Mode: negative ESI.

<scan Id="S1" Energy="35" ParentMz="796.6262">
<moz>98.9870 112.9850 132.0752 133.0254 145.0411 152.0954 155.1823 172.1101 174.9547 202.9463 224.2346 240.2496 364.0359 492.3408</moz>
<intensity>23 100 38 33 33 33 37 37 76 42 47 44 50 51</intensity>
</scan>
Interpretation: Tentative composition C44H87NNaO9-. Another ion of the same compound would help confirm this. Some main peaks are unassigned, so the spectrum may be mixed. The spectrum may be mixed. RT = 10.0 min

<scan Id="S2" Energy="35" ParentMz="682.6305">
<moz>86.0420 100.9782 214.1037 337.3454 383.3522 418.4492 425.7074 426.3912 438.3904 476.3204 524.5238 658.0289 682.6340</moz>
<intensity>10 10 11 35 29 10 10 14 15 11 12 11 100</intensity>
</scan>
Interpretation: Composition C42H84NO5-; not identified further. A better scan would help confirm this. The spectrum may be mixed. RT = 9.9 min.
Peak formulas, by exact mass: m/z 337.3454 C23H45O-; m/z 383.3522 C24H47O3-; m/z 426.3912 C26H52NO3-; m/z 438.3904 C27H52NO3-; m/z 682.6340 C42H84NO5- (precursor)

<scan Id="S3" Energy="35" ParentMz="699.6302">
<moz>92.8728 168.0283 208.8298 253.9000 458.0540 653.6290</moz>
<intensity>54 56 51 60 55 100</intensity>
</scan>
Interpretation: Reads as inorganic or metal-containing ion. RT = 10.0 min

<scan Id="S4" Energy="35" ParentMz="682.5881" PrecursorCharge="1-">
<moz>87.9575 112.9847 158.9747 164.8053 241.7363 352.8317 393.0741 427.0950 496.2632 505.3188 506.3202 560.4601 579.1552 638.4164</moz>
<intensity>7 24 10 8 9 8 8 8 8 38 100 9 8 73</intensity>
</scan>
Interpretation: Tentative composition C42H81ClNO3-. Another ion of the same compound would help confirm this. Some main peaks are unassigned, so the spectrum may be mixed. RT = 10.0 min

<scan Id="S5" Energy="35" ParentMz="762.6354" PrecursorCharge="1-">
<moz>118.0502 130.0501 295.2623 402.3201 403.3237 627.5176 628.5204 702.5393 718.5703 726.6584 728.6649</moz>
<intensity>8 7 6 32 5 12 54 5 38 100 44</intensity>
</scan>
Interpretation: Neutral losses: HCl to 726.6584. RT = 10.0 min

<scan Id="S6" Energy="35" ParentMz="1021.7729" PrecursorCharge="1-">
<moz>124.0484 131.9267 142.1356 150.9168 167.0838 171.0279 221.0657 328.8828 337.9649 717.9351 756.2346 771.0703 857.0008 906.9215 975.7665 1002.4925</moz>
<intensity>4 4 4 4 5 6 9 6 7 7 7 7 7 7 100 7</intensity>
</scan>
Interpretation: Tentative composition C56H109O15-. A better scan would help confirm this. RT = 10.0 min.
Peak formulas, by exact mass: m/z 171.0279 C7H7O5-; m/z 221.0657 C8H13O7-; m/z 975.7665 C55H107O13- (loss of CH2O2)

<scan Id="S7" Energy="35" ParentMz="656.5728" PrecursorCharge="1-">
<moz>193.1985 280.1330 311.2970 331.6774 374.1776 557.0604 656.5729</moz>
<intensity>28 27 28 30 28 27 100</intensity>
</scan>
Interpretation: Tentative composition C40H79ClNO3-. Another ion of the same compound would help confirm this. RT = 10.0 min

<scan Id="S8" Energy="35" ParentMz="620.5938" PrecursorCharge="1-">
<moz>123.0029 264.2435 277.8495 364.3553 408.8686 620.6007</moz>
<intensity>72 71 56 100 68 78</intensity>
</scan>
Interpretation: Composition C40H78NO3-; not identified further. A better scan would help confirm this. RT = 10.0 min

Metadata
Source: Homo sapiens
Acquired on: Obitrap ID-X Tribrid
Time: 834 days post-mortem
Decomposition stage: Skeletonised
Clinical group: deceased body donor
Method: HILIC, negative ESI, metabolomics
Material: tibial bone
Data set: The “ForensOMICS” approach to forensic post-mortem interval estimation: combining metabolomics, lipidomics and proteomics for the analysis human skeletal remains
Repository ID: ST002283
